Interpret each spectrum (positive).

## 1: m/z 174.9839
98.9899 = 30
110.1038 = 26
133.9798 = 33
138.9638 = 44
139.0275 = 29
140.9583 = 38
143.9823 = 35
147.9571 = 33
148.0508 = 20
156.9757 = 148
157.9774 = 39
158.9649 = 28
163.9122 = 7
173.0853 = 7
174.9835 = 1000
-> Likely inorganic or metal-containing ion. This scan alone may not settle the call. RT 3.1 min.

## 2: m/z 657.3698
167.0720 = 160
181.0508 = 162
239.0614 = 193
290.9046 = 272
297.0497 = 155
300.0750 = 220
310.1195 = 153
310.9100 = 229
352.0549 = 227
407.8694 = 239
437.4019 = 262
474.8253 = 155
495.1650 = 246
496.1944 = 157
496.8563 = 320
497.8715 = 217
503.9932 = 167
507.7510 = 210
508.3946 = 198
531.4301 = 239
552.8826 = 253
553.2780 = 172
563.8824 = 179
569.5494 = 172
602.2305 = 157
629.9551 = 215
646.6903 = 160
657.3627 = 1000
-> Ion formula probably C28H58NaO15+. This ion alone may not settle the call. Some main peaks are unassigned, so the spectrum may be mixed. RT 3.1 min.

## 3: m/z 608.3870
89.0625 = 61
133.0857 = 100 C6H13O3+ from *CCOCCOCCO
135.1021 = 18 C6H15O3+ from *CCOCCOCCO
136.1044 = 15
137.0625 = 15
176.0950 = 14
177.1117 = 169 C8H17O4+ from *CCOCCOCCOCCO
177.1392 = 21
221.1383 = 34 C10H21O5+ from *CCOCCOCCOCCOCCO
239.1054 = 15
265.1683 = 30
283.1714 = 15
359.1639 = 15
371.2180 = 16
452.7633 = 19
466.3368 = 17
467.8219 = 17
502.3810 = 19
514.7320 = 15
522.9720 = 16
566.7881 = 15
591.2977 = 14
591.3612 = 439 C26H55O14+ loss of NH3
592.3625 = 138
593.3600 = 16
593.3802 = 18
594.3692 = 15
608.3851 = 1000 C26H58NO14+ (precursor)
-> Likely HO-PEG13-OH, OCCOCCOCCOCCOCCOCCOCCOCCOCCOCCOCCOCCOCCO (C26H54O14, [M+NH4]+). This scan alone may not settle the call. RT 2.9 min.
Structure candidates for C26H54O14 [M+NH4]+, most likely first: HO-PEG13-OH, OCCOCCOCCOCCOCCOCCOCCOCCOCCOCCOCCOCCOCCO, p=0.80; not listed, p=0.20

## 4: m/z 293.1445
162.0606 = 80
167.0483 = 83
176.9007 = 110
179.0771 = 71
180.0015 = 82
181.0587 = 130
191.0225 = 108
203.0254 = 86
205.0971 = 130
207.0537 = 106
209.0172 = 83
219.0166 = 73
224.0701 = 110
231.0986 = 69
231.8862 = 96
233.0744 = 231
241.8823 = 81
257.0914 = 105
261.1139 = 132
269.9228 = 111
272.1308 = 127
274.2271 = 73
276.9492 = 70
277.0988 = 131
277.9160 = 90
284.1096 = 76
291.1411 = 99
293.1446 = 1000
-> No confident formula. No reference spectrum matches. RT 2.9 min.

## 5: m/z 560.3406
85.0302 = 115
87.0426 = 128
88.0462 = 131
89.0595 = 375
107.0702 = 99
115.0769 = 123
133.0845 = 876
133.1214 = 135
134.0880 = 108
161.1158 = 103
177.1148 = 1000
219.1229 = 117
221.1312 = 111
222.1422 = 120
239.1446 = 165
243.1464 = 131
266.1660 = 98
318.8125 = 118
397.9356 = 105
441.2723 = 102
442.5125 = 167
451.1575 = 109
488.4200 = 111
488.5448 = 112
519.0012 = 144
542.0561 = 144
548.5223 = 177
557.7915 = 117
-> Formula candidates: C28H50NO10+ (score 0.08, explains 66%). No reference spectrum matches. RT 3.6 min.

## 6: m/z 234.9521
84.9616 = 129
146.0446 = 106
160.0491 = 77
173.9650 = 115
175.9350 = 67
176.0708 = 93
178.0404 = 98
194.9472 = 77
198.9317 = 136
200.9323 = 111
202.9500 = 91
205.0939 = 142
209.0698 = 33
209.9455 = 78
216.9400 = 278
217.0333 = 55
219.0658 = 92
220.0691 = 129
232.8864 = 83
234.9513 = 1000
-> Precursor loses H2O to 216.9400, 2 H2O to 198.9317. No confident formula. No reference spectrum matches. RT 2.5 min.

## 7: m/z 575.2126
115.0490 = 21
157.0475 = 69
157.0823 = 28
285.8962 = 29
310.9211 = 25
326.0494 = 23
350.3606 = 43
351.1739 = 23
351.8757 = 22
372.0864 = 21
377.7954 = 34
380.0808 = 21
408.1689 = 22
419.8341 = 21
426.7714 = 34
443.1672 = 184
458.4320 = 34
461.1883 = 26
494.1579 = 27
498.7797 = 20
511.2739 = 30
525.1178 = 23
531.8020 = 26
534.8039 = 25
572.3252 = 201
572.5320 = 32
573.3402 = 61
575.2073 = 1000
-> Precursor loses C5H8O4 to 443.1672. No confident formula. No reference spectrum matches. RT 2.9 min.

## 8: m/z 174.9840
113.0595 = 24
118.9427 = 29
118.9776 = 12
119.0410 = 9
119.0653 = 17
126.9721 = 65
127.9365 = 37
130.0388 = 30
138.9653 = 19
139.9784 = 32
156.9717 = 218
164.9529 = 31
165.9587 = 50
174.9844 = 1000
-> Likely inorganic or metal-containing ion. This scan alone may not settle the call. RT 2.5 min.

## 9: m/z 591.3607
89.0594 = 229 C4H9O2+ from *CCOCCO
131.0705 = 41 C6H11O3+
133.0868 = 344 C6H13O3+ from *CCOCCOCCO
134.0926 = 44
175.0986 = 52 C8H15O4+
177.1123 = 280 C8H17O4+ from *CCOCCOCCOCCO
181.0476 = 29 C9H9O4+
219.1205 = 53 C10H19O5+
221.1374 = 120 C10H21O5+ from *CCOCCOCCOCCOCCO
239.1456 = 69 C17H19O+
263.1506 = 30 C12H23O6+
265.1627 = 89 C12H25O6+ from *CCOCCOCCOCCOCCOCCO
272.9282 = 29
283.1828 = 65
309.1894 = 66 C14H29O7+ from *CCOCCOCCOCCOCCOCCOCCO
369.9973 = 30
371.2257 = 45 C16H35O9+ from *OCCOCCOCCOCCOCCOCCOCCOCCO
372.2417 = 52
397.2406 = 32 C18H37O9+ from *CCOCCOCCOCCOCCOCCOCCOCCOCCO
409.8595 = 33
418.8764 = 51
459.2814 = 36 C20H43O11+ from *OCCOCCOCCOCCOCCOCCOCCOCCOCCOCCO
485.2890 = 56
503.3153 = 53
547.3447 = 34
569.0693 = 43
570.8249 = 35
591.3607 = 1000 C26H55O14+ (precursor)
-> Likely HO-PEG13-OH, OCCOCCOCCOCCOCCOCCOCCOCCOCCOCCOCCOCCOCCO (C26H54O14, [M+H]+). Class: Organooxygen compounds. RT 2.9 min.
Structure candidates for C26H54O14 [M+H]+, most likely first: HO-PEG13-OH, OCCOCCOCCOCCOCCOCCOCCOCCOCCOCCOCCOCCOCCO, p=0.85; not listed, p=0.15

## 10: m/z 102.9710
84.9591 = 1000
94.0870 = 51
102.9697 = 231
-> Likely inorganic or metal-containing ion. This scan alone may not settle the call. RT 2.4 min.

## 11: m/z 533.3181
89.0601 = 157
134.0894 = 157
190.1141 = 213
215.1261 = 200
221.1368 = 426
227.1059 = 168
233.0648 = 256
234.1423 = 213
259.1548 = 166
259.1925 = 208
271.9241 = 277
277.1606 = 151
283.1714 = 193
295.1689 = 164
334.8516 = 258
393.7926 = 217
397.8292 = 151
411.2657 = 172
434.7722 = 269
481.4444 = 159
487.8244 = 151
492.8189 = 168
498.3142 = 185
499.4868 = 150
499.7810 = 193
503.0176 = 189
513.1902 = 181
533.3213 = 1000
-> Ion formula probably C23H49O13+. This scan alone may not settle the call. Some main peaks are unassigned, so the spectrum may be mixed. RT 2.7 min.

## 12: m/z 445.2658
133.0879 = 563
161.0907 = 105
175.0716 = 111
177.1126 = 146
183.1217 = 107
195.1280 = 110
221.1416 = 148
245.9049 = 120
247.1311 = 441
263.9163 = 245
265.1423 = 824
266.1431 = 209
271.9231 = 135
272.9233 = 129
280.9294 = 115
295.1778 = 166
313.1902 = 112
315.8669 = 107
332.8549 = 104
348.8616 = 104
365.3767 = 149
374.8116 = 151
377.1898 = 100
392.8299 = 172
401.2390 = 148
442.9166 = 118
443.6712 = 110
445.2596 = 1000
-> Ion formula probably C19H41O11+. This scan alone may not settle the call. Some main peaks are unassigned, so the spectrum may be mixed. RT 2.5 min.

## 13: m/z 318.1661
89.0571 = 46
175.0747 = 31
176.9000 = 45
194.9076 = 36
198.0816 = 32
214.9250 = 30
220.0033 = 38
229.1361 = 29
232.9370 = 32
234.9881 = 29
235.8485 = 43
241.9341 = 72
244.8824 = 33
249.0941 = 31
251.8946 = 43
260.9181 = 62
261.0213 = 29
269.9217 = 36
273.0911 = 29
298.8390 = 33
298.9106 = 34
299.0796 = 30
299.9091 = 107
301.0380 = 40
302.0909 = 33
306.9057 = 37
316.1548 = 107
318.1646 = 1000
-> Ion formula probably C16H25NNaO4+. This ion alone may not settle the call. RT 3.0 min.

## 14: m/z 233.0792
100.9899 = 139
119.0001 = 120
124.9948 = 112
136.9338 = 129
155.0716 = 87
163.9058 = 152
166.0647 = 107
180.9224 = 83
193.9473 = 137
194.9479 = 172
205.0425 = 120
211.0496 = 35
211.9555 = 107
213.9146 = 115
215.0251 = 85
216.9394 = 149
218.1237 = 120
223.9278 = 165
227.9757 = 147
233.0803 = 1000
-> Ion formula probably C11H14NaO4+. This ion alone may not settle the call. Some main peaks are unassigned, so the spectrum may be mixed. RT 3.3 min.

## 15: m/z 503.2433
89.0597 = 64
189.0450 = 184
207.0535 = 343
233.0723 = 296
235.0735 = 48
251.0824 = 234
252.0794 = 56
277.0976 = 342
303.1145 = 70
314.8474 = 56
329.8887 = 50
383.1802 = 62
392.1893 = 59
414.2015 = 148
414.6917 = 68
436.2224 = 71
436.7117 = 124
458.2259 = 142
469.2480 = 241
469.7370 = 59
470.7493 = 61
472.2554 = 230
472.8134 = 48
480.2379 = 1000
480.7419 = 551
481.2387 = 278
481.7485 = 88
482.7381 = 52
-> Precursor loses CH3NO to 458.2259. No confident formula. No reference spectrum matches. RT 3.4 min.

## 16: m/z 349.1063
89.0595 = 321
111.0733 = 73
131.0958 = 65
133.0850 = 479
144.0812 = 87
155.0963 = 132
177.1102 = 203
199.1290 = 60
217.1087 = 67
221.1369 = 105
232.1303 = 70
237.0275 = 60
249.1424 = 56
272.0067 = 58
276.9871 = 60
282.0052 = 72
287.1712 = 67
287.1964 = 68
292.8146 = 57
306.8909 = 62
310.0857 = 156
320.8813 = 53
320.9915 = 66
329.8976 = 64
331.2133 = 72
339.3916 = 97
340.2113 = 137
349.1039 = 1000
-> Composition C19H18NaO5+; not identified further. This ion alone may not settle the call. RT 3.1 min.

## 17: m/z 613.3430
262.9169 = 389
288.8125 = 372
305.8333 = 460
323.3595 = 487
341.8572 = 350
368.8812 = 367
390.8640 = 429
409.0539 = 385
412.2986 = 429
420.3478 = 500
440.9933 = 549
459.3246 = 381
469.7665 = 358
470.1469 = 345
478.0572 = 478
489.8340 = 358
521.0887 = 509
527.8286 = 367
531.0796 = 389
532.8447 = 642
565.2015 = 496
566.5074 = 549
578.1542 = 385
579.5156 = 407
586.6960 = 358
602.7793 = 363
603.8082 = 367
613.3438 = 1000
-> Ion formula probably C26H54NaO14+. This ion alone may not settle the call. Some main peaks are unassigned, so the spectrum may be mixed. RT 3.0 min.

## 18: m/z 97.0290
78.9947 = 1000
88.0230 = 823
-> Ion formula probably C5H5O2+. This scan alone may not settle the call. RT 3.0 min.

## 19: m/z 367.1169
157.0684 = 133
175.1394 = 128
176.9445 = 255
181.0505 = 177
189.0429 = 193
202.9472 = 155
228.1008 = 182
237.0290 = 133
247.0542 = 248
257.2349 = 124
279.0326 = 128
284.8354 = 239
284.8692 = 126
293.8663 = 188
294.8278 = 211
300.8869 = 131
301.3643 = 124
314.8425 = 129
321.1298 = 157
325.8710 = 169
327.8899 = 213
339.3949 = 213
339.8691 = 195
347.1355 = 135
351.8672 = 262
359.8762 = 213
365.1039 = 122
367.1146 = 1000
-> Composition C19H20NaO6+; not identified further. This ion alone may not settle the call. Some main peaks are unassigned, so the spectrum may be mixed. RT 2.7 min.

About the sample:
Organism: Homo sapiens
Mass spectrometer: maXis
Preparation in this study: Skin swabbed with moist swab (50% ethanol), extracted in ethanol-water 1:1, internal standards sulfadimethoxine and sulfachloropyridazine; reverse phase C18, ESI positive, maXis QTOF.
Method: C18 reverse phase, ESI positive, maXis
Clinical group: healthy
Material: facial skin swab
Extract: ethanol-water 1:1
Dataset: Shiseido skin samples
